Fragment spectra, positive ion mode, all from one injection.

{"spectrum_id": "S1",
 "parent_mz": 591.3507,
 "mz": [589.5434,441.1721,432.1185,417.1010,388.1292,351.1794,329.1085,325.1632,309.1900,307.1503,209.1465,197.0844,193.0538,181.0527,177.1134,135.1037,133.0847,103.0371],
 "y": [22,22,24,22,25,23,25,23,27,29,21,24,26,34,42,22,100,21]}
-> Tentative composition C26H55O14+. This scan alone may not settle the call. RT 176 s.

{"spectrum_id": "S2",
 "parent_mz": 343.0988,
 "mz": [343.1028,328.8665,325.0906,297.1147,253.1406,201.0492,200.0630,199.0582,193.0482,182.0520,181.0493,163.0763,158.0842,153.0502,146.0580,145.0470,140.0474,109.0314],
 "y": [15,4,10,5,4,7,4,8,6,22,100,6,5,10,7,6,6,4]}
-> Tentative composition C15H19O9+. This scan alone may not settle the call. RT 177 s.
Assigned peaks: m/z 163.0763 C10H11O2+; m/z 181.0493 C9H9O4+; m/z 193.0482 C10H9O4+; m/z 199.0582 C9H11O5+; m/z 325.0906 C15H17O8+; m/z 343.1028 C15H19O9+ precursor

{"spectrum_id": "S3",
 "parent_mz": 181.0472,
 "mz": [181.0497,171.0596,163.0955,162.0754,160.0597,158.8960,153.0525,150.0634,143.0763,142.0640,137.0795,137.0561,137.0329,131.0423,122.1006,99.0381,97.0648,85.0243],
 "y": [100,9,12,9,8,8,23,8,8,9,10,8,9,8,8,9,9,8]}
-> Tentative composition C9H9O4+. This scan alone may not settle the call. RT 177 s.

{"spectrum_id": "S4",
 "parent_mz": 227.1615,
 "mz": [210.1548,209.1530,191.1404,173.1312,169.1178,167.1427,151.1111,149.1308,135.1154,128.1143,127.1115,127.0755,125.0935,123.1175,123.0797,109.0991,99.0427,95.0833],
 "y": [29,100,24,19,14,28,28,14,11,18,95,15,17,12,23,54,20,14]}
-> C13H23O3+; most likely C13H22O3 as [M+H]+. No structure assigned. This scan alone may not settle the call. RT 178 s.
Assigned peaks: m/z 99.0427 C5H7O2+; m/z 123.0797 C8H11O+; m/z 123.1175 C9H15+; m/z 127.0755 C7H11O2+; m/z 127.1115 C8H15O+; m/z 135.1154 C10H15+; m/z 149.1308 C11H17+; m/z 151.1111 C10H15O+; m/z 167.1427 C11H19O+; m/z 173.1312 C13H17+; m/z 209.1530 C13H21O2+

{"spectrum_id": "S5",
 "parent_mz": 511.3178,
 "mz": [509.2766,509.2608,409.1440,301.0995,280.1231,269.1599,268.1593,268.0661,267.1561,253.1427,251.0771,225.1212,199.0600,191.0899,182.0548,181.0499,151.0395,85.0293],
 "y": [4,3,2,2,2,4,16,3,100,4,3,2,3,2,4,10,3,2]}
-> Ion formula C26H48NaO8+; adduct and structure open. This scan alone may not settle the call. RT 180 s.
Assigned peaks: m/z 181.0499 C9H9O4+

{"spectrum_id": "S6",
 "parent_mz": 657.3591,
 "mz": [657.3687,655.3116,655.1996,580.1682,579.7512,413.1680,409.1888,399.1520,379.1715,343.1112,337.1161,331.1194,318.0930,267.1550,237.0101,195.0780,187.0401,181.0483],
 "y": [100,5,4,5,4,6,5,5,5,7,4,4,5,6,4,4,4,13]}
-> Tentative composition C28H58NaO15+. This ion alone may not settle the call. RT 181 s.

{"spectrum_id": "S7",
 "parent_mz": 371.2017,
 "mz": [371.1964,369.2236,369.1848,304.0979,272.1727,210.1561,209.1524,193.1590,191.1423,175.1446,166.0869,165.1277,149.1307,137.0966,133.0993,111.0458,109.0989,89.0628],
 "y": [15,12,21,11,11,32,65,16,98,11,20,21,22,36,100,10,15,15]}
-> Tentative composition C19H31O7+. This scan alone may not settle the call. RT 182 s.
Assigned peaks: m/z 111.0458 C6H7O2+; m/z 133.0993 C10H13+; m/z 137.0966 C9H13O+; m/z 149.1307 C11H17+; m/z 165.1277 C11H17O+; m/z 191.1423 C13H19O+; m/z 193.1590 C13H21O+; m/z 209.1524 C13H21O2+

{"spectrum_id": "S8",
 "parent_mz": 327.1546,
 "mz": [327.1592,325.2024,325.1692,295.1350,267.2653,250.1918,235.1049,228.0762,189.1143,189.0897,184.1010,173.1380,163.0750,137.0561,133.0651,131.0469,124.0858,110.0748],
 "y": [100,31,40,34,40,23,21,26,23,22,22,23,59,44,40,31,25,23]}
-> Tentative composition C20H23O4+. This scan alone may not settle the call. Some main peaks are unassigned, so the spectrum may be mixed. RT 183 s.

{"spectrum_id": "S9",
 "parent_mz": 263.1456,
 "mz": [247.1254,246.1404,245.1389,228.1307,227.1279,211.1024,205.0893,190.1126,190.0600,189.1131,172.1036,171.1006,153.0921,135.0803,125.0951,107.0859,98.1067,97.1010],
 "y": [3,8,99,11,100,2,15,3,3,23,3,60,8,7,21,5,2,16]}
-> Tentative composition C12H23O6+. RT 184 s.
Assigned peaks: m/z 97.1010 C7H13+; m/z 107.0859 C8H11+; m/z 125.0951 C8H13O+; m/z 135.0803 C9H11O+; m/z 153.0921 C9H13O2+; m/z 171.1006 C9H15O3+; m/z 189.1131 C9H17O4+; m/z 227.1279 C12H19O4+; m/z 245.1389 C12H21O5+

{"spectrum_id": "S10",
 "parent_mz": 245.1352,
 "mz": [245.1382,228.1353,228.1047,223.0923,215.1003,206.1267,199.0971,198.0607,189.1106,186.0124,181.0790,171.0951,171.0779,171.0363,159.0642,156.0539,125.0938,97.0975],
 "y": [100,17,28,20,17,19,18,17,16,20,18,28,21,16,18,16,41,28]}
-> Tentative composition C12H21O5+. This scan alone may not settle the call. Some main peaks are unassigned, so the spectrum may be mixed. RT 187 s.

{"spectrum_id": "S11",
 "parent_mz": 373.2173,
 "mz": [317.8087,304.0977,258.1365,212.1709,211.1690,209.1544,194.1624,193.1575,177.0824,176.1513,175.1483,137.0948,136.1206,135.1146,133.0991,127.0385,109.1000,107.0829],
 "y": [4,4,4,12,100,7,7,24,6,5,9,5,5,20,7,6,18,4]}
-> [M+H]+ of C19H32O7; a weak lead is CC1=C(CCC(C)OC2OC(CO)C(O)C(O)C2O)C(C)(C)CC(=O)C1 or something close to it. RT 189 s.
Assigned peaks: m/z 109.1000 C8H13+; m/z 127.0385 C6H7O3+; m/z 133.0991 C10H13+; m/z 137.0948 C9H13O+; m/z 175.1483 C13H19+; m/z 193.1575 C13H21O+; m/z 209.1544 C13H21O2+; m/z 211.1690 C13H23O2+
Structure candidates for C19H32O7 [M+H]+, most likely first: CC1=C(CCC(C)OC2OC(CO)C(O)C(O)C2O)C(C)(C)CC(=O)C1, p=53%; none of these, p=47%

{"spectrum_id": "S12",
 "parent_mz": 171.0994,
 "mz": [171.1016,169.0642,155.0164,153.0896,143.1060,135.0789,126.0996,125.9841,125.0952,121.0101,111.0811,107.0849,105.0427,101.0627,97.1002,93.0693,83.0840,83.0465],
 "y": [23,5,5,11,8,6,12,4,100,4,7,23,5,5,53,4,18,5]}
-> Ion formula C9H15O3+; adduct and structure open. This scan alone may not settle the call. RT 191 s.
Assigned peaks: m/z 83.0840 C6H11+; m/z 93.0693 C7H9+; m/z 97.1002 C7H13+; m/z 107.0849 C8H11+; m/z 111.0811 C7H11O+; m/z 125.0952 C8H13O+; m/z 135.0789 C9H11O+; m/z 143.1060 C8H15O2+; m/z 153.0896 C9H13O2+; m/z 171.1016 C9H15O3+ precursor
Structure candidates for C9H14O3 [M+H]+, most likely first: 3-butyl-3-methyloxolane-2,5-dione, CCCCC1(C)CC(=O)OC1=O, p=4%; 3,3,4,4-tetramethyloxane-2,6-dione, CC1(C)CC(=O)OC(=O)C1(C)C, p=4%; 3-methyl-3-propyloxane-2,6-dione, CCCC1(C)CCC(=O)OC1=O, p=3%; none of these, p=89%

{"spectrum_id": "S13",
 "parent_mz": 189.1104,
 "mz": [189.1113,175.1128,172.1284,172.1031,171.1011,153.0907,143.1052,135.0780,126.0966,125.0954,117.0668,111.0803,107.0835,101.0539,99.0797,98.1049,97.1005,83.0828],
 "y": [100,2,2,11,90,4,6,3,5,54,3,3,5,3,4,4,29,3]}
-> Tentatively Azelaic acid, O=C(O)CCCCCCCC(=O)O (C9H16O4, [M+H]+). Class: Fatty Acyls. RT 192 s.
Assigned peaks: m/z 97.1005 C7H13+; m/z 99.0797 C6H11O+; m/z 107.0835 C8H11+; m/z 125.0954 C8H13O+; m/z 143.1052 C8H15O2+; m/z 153.0907 C9H13O2+; m/z 171.1011 C9H15O3+; m/z 189.1113 C9H17O4+ precursor
Structure candidates for C9H16O4 [M+H]+, most likely first: Azelaic acid, O=C(O)CCCCCCCC(=O)O, p=70%; none of these, p=30%

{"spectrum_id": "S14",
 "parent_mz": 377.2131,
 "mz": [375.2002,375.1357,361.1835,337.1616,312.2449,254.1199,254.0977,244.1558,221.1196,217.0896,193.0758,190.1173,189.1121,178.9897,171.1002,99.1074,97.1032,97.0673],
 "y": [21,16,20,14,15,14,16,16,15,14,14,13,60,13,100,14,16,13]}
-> Ion formula C18H33O8+; adduct and structure open. This scan alone may not settle the call. Some main peaks are unassigned, so the spectrum may be mixed. RT 194 s.

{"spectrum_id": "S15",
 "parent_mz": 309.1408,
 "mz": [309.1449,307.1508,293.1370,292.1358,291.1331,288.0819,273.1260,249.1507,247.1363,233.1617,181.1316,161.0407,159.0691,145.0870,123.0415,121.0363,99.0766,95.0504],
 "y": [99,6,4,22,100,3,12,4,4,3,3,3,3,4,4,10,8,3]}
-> Tentative composition C15H21N2O5+. This scan alone may not settle the call. RT 194 s.
Assigned peaks: m/z 273.1260 C15H17N2O3+; m/z 291.1331 C15H19N2O4+; m/z 309.1449 C15H21N2O5+ precursor

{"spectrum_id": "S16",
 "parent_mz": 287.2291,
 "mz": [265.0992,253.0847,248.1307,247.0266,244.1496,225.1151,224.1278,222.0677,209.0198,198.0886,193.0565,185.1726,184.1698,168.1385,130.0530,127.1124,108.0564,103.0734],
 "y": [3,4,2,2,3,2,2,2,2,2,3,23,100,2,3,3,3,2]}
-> Likely carboxymethyl-dimethyl-[3-(octanoylamino)propyl]azanium, CCCCCCCC(=O)NCCC[N+](C)(C)CC(=O)[O-] (C15H30N2O3, [M+H]+). This scan alone may not settle the call. RT 196 s.
Assigned peaks: m/z 184.1698 C11H22NO+ from *CCCNC(=O)CCCCCCC
Structure candidates for C15H30N2O3 [M+H]+, most likely first: carboxymethyl-dimethyl-[3-(octanoylamino)propyl]azanium, CCCCCCCC(=O)NCCC[N+](C)(C)CC(=O)[O-], p=75%; none of these, p=25%

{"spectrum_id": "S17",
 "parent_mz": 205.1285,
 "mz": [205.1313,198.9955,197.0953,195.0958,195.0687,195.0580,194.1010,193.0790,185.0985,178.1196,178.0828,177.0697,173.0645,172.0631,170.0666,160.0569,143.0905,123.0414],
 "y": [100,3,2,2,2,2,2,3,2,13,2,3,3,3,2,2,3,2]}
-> Tentative composition C10H18N2NaO+. This ion alone may not settle the call. RT 197 s.

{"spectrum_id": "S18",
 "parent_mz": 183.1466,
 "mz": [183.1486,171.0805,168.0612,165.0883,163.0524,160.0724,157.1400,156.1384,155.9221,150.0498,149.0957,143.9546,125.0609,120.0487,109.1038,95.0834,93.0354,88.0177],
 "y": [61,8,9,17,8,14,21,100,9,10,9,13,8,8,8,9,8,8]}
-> C10H19N2O+; most likely C10H18N2O as [M+H]+. No structure assigned. This scan alone may not settle the call. RT 199 s.
Assigned peaks: m/z 156.1384 C9H18NO+; m/z 183.1486 C10H19N2O+ precursor

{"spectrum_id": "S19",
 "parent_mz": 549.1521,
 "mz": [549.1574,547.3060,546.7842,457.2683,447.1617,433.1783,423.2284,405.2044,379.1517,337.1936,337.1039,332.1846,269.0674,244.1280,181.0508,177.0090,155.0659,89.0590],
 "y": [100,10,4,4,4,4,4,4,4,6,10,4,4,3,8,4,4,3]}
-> Tentative composition C24H30NaO13+. This ion alone may not settle the call. RT 199 s.

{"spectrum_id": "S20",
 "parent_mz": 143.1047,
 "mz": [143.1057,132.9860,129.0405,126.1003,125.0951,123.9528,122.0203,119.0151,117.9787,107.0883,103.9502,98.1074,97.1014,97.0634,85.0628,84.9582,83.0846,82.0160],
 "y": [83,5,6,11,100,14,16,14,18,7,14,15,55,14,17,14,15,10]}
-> Tentative composition C8H15O2+. This scan alone may not settle the call. RT 205 s.
Assigned peaks: m/z 83.0846 C6H11+; m/z 85.0628 C5H9O+; m/z 97.0634 C6H9O+; m/z 97.1014 C7H13+; m/z 125.0951 C8H13O+; m/z 143.1057 C8H15O2+ precursor
Structure candidates for C8H14O2 [M+H]+, most likely first: CCCC1CCCC(=O)O1, p=24%; gamma-Octanolactone, CCCCC1CCC(=O)O1, p=8%; none of these, p=68%

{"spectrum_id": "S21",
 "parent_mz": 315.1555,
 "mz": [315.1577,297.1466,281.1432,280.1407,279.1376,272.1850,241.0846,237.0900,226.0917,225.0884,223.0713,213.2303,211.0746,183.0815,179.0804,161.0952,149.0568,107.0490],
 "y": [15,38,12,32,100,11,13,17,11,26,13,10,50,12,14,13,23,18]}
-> Tentative composition C19H23O4+. This scan alone may not settle the call. RT 210 s.
Assigned peaks: m/z 107.0490 C7H7O+; m/z 161.0952 C11H13O+; m/z 183.0815 C13H11O+; m/z 211.0746 C14H11O2+; m/z 225.0884 C15H13O2+; m/z 237.0900 C16H13O2+; m/z 241.0846 C15H13O3+; m/z 279.1376 C19H19O2+; m/z 297.1466 C19H21O3+; m/z 315.1577 C19H23O4+ precursor

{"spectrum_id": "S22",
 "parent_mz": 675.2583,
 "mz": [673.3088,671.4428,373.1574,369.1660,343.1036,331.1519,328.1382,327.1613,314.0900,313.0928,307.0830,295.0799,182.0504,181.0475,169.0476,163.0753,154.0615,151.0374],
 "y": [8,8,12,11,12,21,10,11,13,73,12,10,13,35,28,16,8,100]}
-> [M+H]+ of C34H42O14; a weak lead is COc1cc(CC(CO)C(CO)Cc2ccc(OC3OC(COC(=O)c4ccc(O)c(OC)c4)C(O)C(O)C3O)c(OC)c2)ccc1O or something close to it. This scan alone may not settle the call. RT 214 s.
Assigned peaks: m/z 151.0374 C8H7O3+; m/z 163.0753 C10H11O2+; m/z 169.0476 C8H9O4+; m/z 181.0475 C9H9O4+; m/z 295.0799 C14H15O7+; m/z 313.0928 C14H17O8+; m/z 331.1519 C19H23O5+; m/z 343.1036 C15H19O9+
Structure candidates for C34H42O14 [M+H]+, most likely first: COc1cc(CC(CO)C(CO)Cc2ccc(OC3OC(COC(=O)c4ccc(O)c(OC)c4)C(O)C(O)C3O)c(OC)c2)ccc1O, p=36%; none of these, p=64%

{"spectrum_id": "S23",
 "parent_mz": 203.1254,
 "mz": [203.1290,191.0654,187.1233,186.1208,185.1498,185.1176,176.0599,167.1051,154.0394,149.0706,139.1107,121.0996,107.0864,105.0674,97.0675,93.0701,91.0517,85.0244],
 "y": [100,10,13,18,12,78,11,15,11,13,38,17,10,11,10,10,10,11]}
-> C10H19O4+; most likely C10H18O4 as [M+H]+. No structure assigned. Class: Fatty Acyls. This scan alone may not settle the call. RT 216 s.
Assigned peaks: m/z 93.0701 C7H9+; m/z 107.0864 C8H11+; m/z 121.0996 C9H13+; m/z 139.1107 C9H15O+; m/z 167.1051 C10H15O2+; m/z 185.1176 C10H17O3+; m/z 203.1290 C10H19O4+ precursor
Structure candidates for C10H18O4 [M+H]+, most likely first: Sebacic acid, O=C(O)CCCCCCCCC(=O)O, p=45%; none of these, p=55%

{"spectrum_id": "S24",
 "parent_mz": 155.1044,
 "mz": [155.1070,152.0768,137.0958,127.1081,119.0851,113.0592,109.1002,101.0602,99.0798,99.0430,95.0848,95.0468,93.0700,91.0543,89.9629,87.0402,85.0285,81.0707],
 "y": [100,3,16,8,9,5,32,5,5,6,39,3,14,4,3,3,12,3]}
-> C9H15O2+; most likely C9H14O2 as [M+H]+. No structure assigned. RT 217 s.
Assigned peaks: m/z 81.0707 C6H9+; m/z 85.0285 C4H5O2+; m/z 91.0543 C7H7+; m/z 93.0700 C7H9+; m/z 95.0848 C7H11+; m/z 99.0430 C5H7O2+; m/z 99.0798 C6H11O+; m/z 101.0602 C5H9O2+; m/z 109.1002 C8H13+; m/z 113.0592 C6H9O2+; m/z 119.0851 C9H11+; m/z 137.0958 C9H13O+; m/z 155.1070 C9H15O2+ precursor
Structure candidates for C9H14O2 [M+H]+, most likely first: 5-pent-1-enyloxolan-2-one, CCCC=CC1CCC(=O)O1, p=14%; 5-(3-methylbut-1-enyl)oxolan-2-one, CC(C)C=CC1CCC(=O)O1, p=4%; none of these, p=82%

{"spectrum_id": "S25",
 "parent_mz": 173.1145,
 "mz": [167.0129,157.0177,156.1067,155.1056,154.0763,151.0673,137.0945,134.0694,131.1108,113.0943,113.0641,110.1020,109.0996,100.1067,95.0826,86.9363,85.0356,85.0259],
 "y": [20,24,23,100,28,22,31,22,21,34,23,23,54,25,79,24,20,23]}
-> Tentative composition C9H17O3+. This scan alone may not settle the call. Some main peaks are unassigned, so the spectrum may be mixed. RT 217 s.

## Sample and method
Species: Homo sapiens
Instrument: maXis
Time: 4 months after first collection (Time2)
Material: hand skin swab
Method: maXis Impact, ESI positive
Extract: ethanol-water (1:1)
Dataset: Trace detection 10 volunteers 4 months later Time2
